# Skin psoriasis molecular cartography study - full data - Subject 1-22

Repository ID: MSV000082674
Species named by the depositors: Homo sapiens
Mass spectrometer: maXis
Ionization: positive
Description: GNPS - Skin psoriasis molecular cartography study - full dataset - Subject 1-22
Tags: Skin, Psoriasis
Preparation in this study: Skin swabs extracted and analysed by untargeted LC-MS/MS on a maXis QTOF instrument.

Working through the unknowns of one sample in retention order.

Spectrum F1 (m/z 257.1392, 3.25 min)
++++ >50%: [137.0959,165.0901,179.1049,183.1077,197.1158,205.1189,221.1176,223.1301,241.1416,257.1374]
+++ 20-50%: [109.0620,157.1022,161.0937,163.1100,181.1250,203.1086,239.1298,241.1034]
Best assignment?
Neutral losses: H2O to 239.1298, 2 H2O to 221.1176, 3 H2O to 203.1086.

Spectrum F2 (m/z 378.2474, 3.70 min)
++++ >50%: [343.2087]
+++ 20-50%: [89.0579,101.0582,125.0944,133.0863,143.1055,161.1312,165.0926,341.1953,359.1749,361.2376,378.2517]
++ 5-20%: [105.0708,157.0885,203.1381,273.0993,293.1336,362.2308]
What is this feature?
Neutral losses: H2O + NH3 to 343.2087. Fragments with one fitting formula: 105.0708 C8H9+.

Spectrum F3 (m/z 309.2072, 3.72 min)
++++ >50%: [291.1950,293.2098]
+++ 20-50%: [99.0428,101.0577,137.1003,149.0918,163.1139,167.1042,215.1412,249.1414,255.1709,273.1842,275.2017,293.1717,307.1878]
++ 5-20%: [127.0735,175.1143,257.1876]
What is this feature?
Best ion formula, uncertain: C18H29O4+.

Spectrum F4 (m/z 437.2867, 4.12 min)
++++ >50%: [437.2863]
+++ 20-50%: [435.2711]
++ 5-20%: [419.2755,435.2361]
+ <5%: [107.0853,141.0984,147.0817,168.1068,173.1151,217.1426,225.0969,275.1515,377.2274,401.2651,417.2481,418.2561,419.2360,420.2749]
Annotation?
Neutral losses: H2O to 419.2755. Fragments with one fitting formula: 107.0853 C8H11+.

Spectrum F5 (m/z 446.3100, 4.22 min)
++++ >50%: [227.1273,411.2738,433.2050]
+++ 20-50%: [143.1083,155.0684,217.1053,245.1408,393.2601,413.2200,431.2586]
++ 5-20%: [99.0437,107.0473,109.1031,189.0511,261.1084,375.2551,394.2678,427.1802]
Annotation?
Neutral losses: H2O + NH3 to 411.2738.

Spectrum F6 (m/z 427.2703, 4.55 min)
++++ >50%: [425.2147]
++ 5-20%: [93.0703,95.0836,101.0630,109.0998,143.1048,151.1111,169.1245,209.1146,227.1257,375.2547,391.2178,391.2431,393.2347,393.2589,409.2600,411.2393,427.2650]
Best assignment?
Neutral losses: H2O to 409.2600. Fragments with one fitting formula: 93.0703 C7H9+.

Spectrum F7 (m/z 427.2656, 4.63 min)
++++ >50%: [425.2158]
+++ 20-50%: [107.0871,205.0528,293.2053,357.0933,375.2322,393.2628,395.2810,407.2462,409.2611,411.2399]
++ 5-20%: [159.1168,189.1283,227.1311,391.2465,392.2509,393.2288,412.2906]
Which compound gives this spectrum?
Neutral losses: 2 H2O to 391.2465. Fragments with one fitting formula: 159.1168 C12H15+.

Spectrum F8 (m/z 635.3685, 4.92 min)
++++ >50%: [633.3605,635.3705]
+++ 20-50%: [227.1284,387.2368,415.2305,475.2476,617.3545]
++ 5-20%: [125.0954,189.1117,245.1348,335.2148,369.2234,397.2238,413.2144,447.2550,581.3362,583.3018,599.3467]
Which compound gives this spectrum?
Neutral losses: H2O to 617.3545, 2 H2O to 599.3467, 3 H2O to 581.3362.

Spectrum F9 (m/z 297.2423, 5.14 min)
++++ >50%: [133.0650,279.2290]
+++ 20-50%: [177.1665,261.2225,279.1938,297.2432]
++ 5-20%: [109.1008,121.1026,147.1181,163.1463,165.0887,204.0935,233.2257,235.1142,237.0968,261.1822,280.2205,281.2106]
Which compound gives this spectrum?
The ion is C18H33O3+.

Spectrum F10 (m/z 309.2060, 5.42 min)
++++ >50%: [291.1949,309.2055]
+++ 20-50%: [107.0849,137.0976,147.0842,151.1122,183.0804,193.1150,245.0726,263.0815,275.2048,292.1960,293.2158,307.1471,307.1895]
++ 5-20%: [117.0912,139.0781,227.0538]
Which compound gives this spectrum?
The ion is C18H29O4+. Some main peaks are unassigned, so the spectrum may be mixed.

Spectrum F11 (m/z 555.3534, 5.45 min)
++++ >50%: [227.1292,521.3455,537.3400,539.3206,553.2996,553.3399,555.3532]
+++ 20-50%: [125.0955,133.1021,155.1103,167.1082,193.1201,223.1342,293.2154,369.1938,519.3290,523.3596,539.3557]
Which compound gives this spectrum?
Neutral losses: H2O to 537.3400. Fragments with one fitting formula: 133.1021 C10H13+.

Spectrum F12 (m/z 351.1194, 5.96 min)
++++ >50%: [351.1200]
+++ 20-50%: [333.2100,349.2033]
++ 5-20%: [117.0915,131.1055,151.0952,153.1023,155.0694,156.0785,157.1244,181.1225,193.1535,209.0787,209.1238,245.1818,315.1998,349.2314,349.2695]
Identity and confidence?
Fragments with one fitting formula: 117.0915 C6H13O2+.

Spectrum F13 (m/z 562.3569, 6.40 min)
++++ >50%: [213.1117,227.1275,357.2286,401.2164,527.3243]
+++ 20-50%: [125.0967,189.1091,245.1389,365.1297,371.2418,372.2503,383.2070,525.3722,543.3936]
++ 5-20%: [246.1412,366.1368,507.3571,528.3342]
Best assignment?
Best ion formula, uncertain: C28H52NO10+. This ion alone may not settle the call.
Annotated peaks: 527.3243: C28H47O9+ loss of H2O + NH3; 401.2164: C20H33O8+ loss of C8H19NO2; 371.2418: C20H35O6+ loss of C8H17NO4; 366.1368: C14H24NO10+ loss of C14H28; 365.1297: C14H23NO10+•; 357.2286: C19H33O6+; 245.1389: C12H21O5+; 227.1275: C12H19O4+; 213.1117: C11H17O4+; 125.0967: C8H13O+

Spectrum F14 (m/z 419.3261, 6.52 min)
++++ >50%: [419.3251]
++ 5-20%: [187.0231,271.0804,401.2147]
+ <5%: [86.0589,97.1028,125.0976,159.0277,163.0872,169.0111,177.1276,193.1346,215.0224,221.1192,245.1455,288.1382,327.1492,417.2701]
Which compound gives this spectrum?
Fragments with one fitting formula: 86.0589 C4H8NO+.

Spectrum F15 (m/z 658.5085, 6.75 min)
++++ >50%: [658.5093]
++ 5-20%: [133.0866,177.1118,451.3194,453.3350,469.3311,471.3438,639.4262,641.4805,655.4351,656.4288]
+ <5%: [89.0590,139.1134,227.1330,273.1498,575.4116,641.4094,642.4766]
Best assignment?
Best ion formula, uncertain: C33H72NO11+. This scan alone may not settle the call.

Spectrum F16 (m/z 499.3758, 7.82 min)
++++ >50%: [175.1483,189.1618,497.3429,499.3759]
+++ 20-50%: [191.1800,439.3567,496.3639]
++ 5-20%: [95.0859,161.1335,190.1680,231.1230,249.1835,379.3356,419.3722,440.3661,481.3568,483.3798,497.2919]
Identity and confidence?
Best ion formula, uncertain: C32H51O4+.

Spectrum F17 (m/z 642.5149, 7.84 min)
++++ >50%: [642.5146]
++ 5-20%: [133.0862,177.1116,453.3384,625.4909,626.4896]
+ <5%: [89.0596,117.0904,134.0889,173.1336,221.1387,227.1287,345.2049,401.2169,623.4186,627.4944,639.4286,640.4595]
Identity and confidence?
Best ion formula, uncertain: C33H72NO10+.
Annotated peaks: 642.5146: precursor; 625.4909: C33H69O10+ loss of NH3; 453.3384: C23H49O8+ loss of C10H23NO2; 227.1287: C12H19O4+; 221.1387: C10H21O5+; 177.1116: C8H17O4+; 173.1336: C13H17+; 133.0862: C6H13O3+; 117.0904: C6H13O2+; 89.0596: C4H9O2+
Ranked candidates for C33H68O10 [M+NH4]+: CCCCCCCCCCCCCCCOCCOCCOCCOCCOCCOCCOCCOCCOCCO 14%; something else 86%

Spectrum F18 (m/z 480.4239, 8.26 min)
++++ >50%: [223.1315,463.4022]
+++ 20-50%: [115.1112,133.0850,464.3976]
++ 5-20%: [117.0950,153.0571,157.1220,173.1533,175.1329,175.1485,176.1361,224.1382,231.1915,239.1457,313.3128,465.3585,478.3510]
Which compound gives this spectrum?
The ion is C26H58NO6+. Class: Organooxygen compounds. This scan alone may not settle the call.
Annotated peaks: 464.3976: C25H54NO6+ loss of CH4; 463.4022: C26H55O6+ loss of NH3; 175.1485: C13H19+; 175.1329: C9H19O3+; 173.1533: C10H21O2+; 157.1220: C9H17O2+; 115.1112: C7H15O+

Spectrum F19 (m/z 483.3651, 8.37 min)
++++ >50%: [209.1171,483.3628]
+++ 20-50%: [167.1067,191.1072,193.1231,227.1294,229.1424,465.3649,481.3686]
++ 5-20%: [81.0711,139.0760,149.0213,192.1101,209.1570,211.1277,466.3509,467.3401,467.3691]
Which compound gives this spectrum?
No confident match or formula.

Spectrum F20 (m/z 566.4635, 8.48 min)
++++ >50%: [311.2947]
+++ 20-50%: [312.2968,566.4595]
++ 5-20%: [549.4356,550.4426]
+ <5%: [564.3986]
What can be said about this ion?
[M+NH4]+ of C30H60O8; a weak lead is CCCCCCCCCCCCCCCCCC(=O)OCCOCCOCCOCCOCCOCCO or something close to it. Class: Fatty Acyls.
Annotated peaks: 566.4595: precursor; 549.4356: C30H61O8+ loss of NH3; 311.2947: C20H39O2+
Ranked candidates for C30H60O8 [M+NH4]+: CCCCCCCCCCCCCCCCCC(=O)OCCOCCOCCOCCOCCOCCO 41%; something else 59%

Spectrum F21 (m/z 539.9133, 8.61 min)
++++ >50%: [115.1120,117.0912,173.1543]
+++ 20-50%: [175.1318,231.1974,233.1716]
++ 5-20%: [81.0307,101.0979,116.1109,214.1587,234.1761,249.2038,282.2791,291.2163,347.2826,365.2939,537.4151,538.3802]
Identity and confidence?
Fragments with one fitting formula: 173.1543 C10H21O2+.

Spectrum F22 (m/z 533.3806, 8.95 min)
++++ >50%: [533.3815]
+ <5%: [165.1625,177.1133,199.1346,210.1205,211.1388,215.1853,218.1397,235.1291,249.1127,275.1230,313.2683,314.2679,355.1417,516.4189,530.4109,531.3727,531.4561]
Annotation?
Unknown.
